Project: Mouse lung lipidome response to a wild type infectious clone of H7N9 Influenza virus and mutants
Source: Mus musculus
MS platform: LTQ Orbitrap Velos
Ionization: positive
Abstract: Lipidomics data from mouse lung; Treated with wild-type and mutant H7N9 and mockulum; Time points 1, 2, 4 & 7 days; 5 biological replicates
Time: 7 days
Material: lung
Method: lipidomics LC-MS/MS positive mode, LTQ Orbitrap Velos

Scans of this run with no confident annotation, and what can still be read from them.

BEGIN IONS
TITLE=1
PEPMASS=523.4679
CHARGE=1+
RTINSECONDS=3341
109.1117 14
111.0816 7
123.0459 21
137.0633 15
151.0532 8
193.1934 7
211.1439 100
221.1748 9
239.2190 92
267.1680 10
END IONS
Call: The ion is C33H63O4+. A better scan would help confirm this.

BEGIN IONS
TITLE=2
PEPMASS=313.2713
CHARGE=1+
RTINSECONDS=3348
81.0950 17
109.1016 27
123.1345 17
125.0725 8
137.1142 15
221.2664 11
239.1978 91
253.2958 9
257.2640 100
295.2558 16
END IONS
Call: The ion is C19H37O3+. A better scan would help confirm this. Some main peaks are unassigned, so the spectrum may be mixed.

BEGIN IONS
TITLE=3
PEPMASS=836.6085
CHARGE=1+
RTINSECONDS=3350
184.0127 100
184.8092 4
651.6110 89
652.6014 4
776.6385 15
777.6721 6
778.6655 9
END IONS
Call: Best ion formula, uncertain: C44H86NO13+. A better scan would help confirm this. Some main peaks are unassigned, so the spectrum may be mixed.

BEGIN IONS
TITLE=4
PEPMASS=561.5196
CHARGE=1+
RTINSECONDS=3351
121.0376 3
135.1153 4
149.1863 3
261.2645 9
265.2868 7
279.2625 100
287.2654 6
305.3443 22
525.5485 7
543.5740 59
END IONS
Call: Best ion formula, uncertain: C37H69O3+. A better scan would help confirm this. Some main peaks are unassigned, so the spectrum may be mixed.

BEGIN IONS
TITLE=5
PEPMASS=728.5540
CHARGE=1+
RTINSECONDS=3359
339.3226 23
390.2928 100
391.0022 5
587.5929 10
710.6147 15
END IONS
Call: Best ion formula, uncertain: C41H79NO7P+. A better scan would help confirm this.

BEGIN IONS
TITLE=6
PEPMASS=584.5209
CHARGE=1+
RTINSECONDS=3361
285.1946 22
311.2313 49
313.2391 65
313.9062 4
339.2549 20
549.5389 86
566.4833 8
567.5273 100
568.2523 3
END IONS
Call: Best ion formula, uncertain: C35H70NO5+.

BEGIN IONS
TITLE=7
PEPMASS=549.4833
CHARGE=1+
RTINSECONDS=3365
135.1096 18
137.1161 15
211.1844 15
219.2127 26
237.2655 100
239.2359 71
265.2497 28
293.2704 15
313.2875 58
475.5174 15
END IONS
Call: The ion is C35H65O4+. A better scan would help confirm this.

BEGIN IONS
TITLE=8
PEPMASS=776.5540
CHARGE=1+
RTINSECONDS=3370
184.0449 5
385.3127 34
392.3505 100 C25H46NO2+
635.6335 3
732.5935 6
733.5938 4
758.6675 16
END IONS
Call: Tentatively the lipid PE 40:5 (C45H80NO8P, [M+H-H2O]+).

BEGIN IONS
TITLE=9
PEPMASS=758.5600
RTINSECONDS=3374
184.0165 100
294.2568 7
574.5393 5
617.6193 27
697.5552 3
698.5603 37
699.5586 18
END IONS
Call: Best ion formula, uncertain: C40H82NNaO8P+. This ion alone may not settle the call.

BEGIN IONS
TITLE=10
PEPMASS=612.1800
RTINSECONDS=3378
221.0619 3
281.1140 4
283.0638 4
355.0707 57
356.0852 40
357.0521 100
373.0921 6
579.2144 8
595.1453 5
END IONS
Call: Likely siloxane background ion. A better scan would help confirm this.

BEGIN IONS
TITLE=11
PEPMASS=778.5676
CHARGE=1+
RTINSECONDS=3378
364.2841 14 C22H38NO3+
387.3385 39
389.3810 38
390.3219 100
392.3180 91
393.3160 15
415.3431 8
418.3755 30
637.6145 54 C44H79NO+•
760.6388 35
END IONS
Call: Best ion formula, uncertain: C45H81NO7P+. A better scan would help confirm this.

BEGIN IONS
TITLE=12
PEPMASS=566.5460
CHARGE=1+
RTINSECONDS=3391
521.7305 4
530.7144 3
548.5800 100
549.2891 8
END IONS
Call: The ion is C36H72NO3+. A better scan would help confirm this. Some main peaks are unassigned, so the spectrum may be mixed.

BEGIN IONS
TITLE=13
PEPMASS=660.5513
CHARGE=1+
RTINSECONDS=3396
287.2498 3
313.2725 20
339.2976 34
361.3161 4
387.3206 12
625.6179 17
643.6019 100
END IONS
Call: Best ion formula, uncertain: C41H74NO5+. Some main peaks are unassigned, so the spectrum may be mixed.

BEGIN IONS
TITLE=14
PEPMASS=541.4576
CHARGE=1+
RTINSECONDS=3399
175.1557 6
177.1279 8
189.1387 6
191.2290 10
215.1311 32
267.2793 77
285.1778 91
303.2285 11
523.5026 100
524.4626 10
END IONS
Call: The ion is C36H61O3+. A better scan would help confirm this. Some main peaks are unassigned, so the spectrum may be mixed.

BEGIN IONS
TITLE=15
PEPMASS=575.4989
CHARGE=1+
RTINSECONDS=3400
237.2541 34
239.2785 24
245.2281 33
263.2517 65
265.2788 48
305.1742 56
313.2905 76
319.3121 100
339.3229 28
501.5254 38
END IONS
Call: The ion is C37H67O4+. A better scan would help confirm this.

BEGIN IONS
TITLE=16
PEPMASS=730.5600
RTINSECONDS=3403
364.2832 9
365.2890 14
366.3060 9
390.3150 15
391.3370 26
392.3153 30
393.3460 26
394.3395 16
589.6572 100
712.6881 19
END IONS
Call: Best ion formula, uncertain: C41H79NO7P+. The selected precursor is its M+2 isotope peak.

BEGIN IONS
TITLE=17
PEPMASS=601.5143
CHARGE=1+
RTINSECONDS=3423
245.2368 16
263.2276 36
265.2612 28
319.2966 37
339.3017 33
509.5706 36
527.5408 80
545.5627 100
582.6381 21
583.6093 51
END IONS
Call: Best ion formula, uncertain: C39H69O4+. A better scan would help confirm this. Some main peaks are unassigned, so the spectrum may be mixed.

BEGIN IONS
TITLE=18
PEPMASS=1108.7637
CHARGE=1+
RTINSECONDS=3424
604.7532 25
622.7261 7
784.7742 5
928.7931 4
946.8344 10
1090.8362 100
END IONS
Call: Best ion formula, uncertain: C58H110NO18+. A better scan would help confirm this. Some main peaks are unassigned, so the spectrum may be mixed.

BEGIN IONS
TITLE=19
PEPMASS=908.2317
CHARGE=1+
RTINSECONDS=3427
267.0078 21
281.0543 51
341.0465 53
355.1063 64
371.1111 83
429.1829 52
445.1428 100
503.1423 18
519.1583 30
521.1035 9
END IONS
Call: Likely siloxane background ion. A better scan would help confirm this.

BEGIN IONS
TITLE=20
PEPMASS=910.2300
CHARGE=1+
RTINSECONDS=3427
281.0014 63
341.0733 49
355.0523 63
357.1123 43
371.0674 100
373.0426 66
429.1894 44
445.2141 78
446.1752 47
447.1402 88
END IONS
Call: Likely siloxane background ion. A better scan would help confirm this.

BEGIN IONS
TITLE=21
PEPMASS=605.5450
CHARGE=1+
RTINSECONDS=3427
135.0422 8
247.2005 22
249.2808 7
264.2543 8
265.2521 100 C18H33O+
267.2448 34
321.2768 19 C21H37O2+
531.5687 17
586.7418 7
587.7407 9
END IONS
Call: Best ion formula, uncertain: C39H73O4+.

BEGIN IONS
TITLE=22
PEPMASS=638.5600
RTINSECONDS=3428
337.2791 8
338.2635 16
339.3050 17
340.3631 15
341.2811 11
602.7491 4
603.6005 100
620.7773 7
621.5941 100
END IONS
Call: Likely inorganic or metal-containing ion.

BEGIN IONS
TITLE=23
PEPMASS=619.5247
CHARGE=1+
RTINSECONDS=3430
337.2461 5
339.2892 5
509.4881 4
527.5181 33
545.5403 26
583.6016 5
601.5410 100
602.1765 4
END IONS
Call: Likely inorganic or metal-containing ion.

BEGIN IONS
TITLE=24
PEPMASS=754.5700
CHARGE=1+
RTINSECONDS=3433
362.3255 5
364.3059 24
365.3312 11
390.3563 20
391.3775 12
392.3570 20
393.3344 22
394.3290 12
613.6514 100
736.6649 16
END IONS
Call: Best ion formula, uncertain: C43H81NO7P+.

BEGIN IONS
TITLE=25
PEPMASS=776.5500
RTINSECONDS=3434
184.0415 17
185.0178 4
385.2970 33 C25H39NO2+•
392.3277 100
635.6383 4
732.5969 6
733.6139 12
758.6981 18
END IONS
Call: The ion is C45H79NO7P+. Class: Glycerophospholipids. A better scan would help confirm this.

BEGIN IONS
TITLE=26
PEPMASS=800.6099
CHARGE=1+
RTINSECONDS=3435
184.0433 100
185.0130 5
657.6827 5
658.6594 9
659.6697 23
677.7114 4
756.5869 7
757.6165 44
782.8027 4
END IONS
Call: Best ion formula, uncertain: C45H87NO8P+. A better scan would help confirm this.

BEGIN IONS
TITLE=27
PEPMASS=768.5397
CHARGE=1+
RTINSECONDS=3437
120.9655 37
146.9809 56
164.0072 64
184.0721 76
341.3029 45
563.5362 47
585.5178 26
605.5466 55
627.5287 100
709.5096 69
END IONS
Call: No formula scored well. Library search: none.

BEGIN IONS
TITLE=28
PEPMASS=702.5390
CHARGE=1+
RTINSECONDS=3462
339.2913 30 C24H37N+•
364.2358 100
364.9004 6
390.2815 19
392.4053 3
684.6237 20
END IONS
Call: Likely the lipid PE O-34:2 (C39H76NO7P, [M+H]+).

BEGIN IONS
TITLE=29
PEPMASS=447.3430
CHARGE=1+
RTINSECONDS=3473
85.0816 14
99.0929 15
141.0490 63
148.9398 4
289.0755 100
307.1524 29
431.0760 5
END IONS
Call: Best ion formula, uncertain: C28H47O4+. A better scan would help confirm this. Some main peaks are unassigned, so the spectrum may be mixed.

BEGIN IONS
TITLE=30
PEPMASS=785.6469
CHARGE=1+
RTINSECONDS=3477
184.0428 100
184.9850 13
603.6134 3
726.5925 19
727.6321 22 C44H88O5P+
768.7471 12
END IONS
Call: Best ion formula, uncertain: C45H90N2O6P+. A better scan would help confirm this.

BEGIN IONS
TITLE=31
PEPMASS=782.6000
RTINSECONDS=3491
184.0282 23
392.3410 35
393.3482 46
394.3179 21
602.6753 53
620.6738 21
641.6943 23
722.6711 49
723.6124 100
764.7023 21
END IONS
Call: Best ion formula, uncertain: C45H85NO7P+. A better scan would help confirm this.

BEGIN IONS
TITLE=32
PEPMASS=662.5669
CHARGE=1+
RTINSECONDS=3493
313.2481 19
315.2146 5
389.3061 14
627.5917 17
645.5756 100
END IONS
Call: Best ion formula, uncertain: C41H76NO5+. Some main peaks are unassigned, so the spectrum may be mixed.

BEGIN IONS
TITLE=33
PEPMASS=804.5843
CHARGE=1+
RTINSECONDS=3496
385.3315 29 C26H43NO+•
420.3750 100
663.6616 3
760.6415 15
761.6079 6
786.6931 15
END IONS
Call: Best ion formula, uncertain: C47H83NO7P+. Class: Glycerophospholipids. A better scan would help confirm this.

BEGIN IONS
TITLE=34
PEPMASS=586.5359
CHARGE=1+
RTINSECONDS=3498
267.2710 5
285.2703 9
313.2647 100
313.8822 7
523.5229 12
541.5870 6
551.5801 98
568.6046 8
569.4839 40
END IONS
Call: Best ion formula, uncertain: C35H72NO5+. A better scan would help confirm this. Some main peaks are unassigned, so the spectrum may be mixed.
